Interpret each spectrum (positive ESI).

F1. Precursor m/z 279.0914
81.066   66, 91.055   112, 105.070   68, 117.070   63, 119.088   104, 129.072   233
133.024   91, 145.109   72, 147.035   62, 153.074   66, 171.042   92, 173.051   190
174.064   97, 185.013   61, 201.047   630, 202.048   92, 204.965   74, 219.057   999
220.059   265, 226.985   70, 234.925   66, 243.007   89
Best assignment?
Best ion formula, uncertain: C18H16OP+. Much of the strong signal is not assigned to this ion. Eluted at 5.3 min.

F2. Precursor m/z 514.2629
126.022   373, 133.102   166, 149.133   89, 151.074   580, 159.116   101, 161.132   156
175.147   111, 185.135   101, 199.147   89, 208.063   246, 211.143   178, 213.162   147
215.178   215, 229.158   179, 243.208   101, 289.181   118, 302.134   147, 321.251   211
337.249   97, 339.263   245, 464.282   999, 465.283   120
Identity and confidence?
By mass alone: 161.132 C12H17+, 149.133 C11H17+, 133.102 C10H13+. No formula scored well. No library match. Eluted at 5.4 min.

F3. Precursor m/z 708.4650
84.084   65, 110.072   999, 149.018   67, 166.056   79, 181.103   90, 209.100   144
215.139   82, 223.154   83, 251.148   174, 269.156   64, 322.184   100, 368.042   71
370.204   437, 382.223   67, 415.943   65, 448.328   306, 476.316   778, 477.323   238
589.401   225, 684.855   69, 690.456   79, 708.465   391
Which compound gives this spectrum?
No formula scored well. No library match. Eluted at 6.0 min.

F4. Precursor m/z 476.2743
81.072   167, 91.058   66, 93.071   179, 95.086   550 (C7H11+), 105.072   58, 107.087   168
109.101   374 (C8H13+), 119.084   122, 121.101   168 (C9H13+), 123.119   52, 124.015   62 (C2H7NO3P+), 131.086   71 (C10H11+)
133.102   178, 135.118   344, 145.102   75 (C11H13+), 149.130   112, 161.129   49, 184.070   83
261.219   71, 304.260   75, 335.257   999 (C21H35O3+ (C2H8NO4P lost)), 336.263   137
Which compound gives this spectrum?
The ion is C23H43NO7P+. Likely class: Glycerophospholipids. A better scan would help confirm this. (p = 0.96). Eluted at 6.0 min.

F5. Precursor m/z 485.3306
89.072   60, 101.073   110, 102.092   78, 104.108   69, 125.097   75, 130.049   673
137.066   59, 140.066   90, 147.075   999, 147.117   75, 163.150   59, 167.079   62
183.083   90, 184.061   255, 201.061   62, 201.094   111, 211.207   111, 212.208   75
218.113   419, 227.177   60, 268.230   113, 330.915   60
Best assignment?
By mass alone: 147.117 C11H15+, 125.097 C8H13O+. No formula scored well. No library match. Eluted at 6.2 min.

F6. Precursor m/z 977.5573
136.078   32, 164.009   77, 184.073   65, 337.272   562, 338.280   172, 361.272   498
362.275   105, 457.226   49, 458.240   37, 460.278   30, 478.290   206 (C21H46NNaO7P+), 479.297   44
494.325   37, 495.334   97, 496.331   58, 500.275   999, 501.278   309, 502.292   314
503.295   56, 520.337   40, 542.321   57 (C26H50NNaO7P+)
Which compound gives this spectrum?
A weak lead: LPE 18:2, C23H44NO7P, [2M+Na]+. Another ion of the same compound would help confirm this. (p = 0.60). Eluted at 6.3 min.

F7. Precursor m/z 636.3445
176.998   79, 184.073   105, 198.071   206, 216.092   77, 254.022   71, 259.106   65 (C10H21NaO4P+)
260.030   123 (C7H12NNaO6P+), 278.035   67, 296.050   78, 323.226   71, 341.301   214, 343.166   73
363.283   89, 443.250   255, 444.253   120, 461.263   999 (C21H43NaO7P+ (C7H13NO4 lost)), 462.252   124, 463.271   100 (C26H39O7+ (C2H17NNaO4P lost))
504.310   170 (C25H47NO7P+ (C3H9NaO4 lost)), 546.314   85 (C25H50NNaO8P+ (C3H6O3 lost)), 600.325   80, 636.345   154 (precursor)
Identity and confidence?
Best ion formula, uncertain: C28H56NNaO11P+. (p = 0.86). Eluted at 7.1 min.

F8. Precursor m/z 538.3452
86.096   71 (C5H12N+), 98.985   66 (H4O4P+), 100.076   999 (C5H10NO+), 101.083   68, 104.108   136 (C5H14NO+), 118.935   47
135.115   82, 159.089   53, 184.073   224 (C5H15NO4P+), 185.075   125, 186.068   54, 186.986   55
195.101   55 (C11H15O3+), 231.939   56, 232.944   56, 251.085   54, 302.976   52, 341.303   291
342.308   199, 353.293   47, 487.276   75
Best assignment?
Best ion formula, uncertain: C26H53NO8P+. Likely class: Glycerophospholipids. (p = 0.89). Eluted at 7.3 min.

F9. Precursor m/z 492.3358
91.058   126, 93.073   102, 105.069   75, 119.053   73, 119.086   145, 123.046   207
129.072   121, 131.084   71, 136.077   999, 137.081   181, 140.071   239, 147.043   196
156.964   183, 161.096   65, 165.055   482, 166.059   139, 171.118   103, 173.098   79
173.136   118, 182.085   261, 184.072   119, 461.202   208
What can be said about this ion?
By mass alone: 140.071 C7H10NO2+, 105.069 C8H9+. No formula scored well. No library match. Eluted at 7.5 min.

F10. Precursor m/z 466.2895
91.055   160, 95.087   123, 105.069   114 (C8H9+), 112.999   268, 119.049   119 (C8H7O+), 119.085   115 (C9H11+)
123.043   95 (C7H7O2+), 131.087   203, 136.076   999 (C8H10NO+), 140.065   126, 147.045   215, 157.100   105 (C12H13+)
165.053   680 (C7H10NaO3+), 169.025   366 (C9H6NaO2+), 171.119   147, 175.145   113, 182.080   317, 185.135   93
203.175   168, 294.312   125, 295.318   96, 337.272   235
What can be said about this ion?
A weak lead: FA 18:2 amide of tyrosine, C27H41NO4, [M+Na]+. (p = 0.61). Eluted at 7.6 min.

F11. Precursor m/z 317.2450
91.056   999, 93.071   363 (C7H9+), 95.086   340 (C7H11+), 105.070   848 (C8H9+), 107.085   402 (C8H11+), 117.069   298 (C9H9+)
119.085   503 (C9H11+ (C12H22O2 lost)), 121.101   290 (C9H13+ (C12H20O2 lost)), 129.065   208, 131.086   639 (C10H11+ (C11H22O2 lost)), 133.099   333, 135.116   161
141.068   142, 145.102   392 (C11H13+ (C10H20O2 lost)), 147.120   180, 149.130   152, 159.117   200 (C12H15+ (C9H18O2 lost)), 161.131   141
171.119   210, 173.131   212, 175.110   147, 175.147   164 (C13H19+ (C8H14O2 lost))
Best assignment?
The ion is C21H33O2+. (p = 1.00). Eluted at 8.9 min.

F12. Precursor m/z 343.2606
91.055   566 (C7H7+), 93.071   251, 105.069   605 (C8H9+), 107.087   254, 109.099   186, 117.071   495 (C9H9+)
119.085   575 (C9H11+), 121.101   360 (C9H13+), 129.069   337 (C10H9+), 131.086   979 (C10H11+), 133.102   474 (C10H13+), 143.086   343 (C11H11+)
145.101   999 (C11H13+ (C12H22O2 lost)), 147.118   442, 157.099   444, 159.117   459 (C12H15+ (C11H20O2 lost)), 161.130   270, 169.100   229
171.115   313, 173.130   302, 185.132   405 (C14H17+ (C9H18O2 lost)), 187.148   262 (C14H19+ (C9H16O2 lost))
Identity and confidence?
A weak lead: FA 22:6 methyl ester, C23H34O2, [M+H]+. (p = 0.66). Eluted at 9.1 min.

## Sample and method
Organism or sample type: Mus musculus
MS platform: maXis 4G
Extract: methanol-water (7:3)
Material: duodenum
Treatment: vehicle
Data set: Bile acids gavage experiment
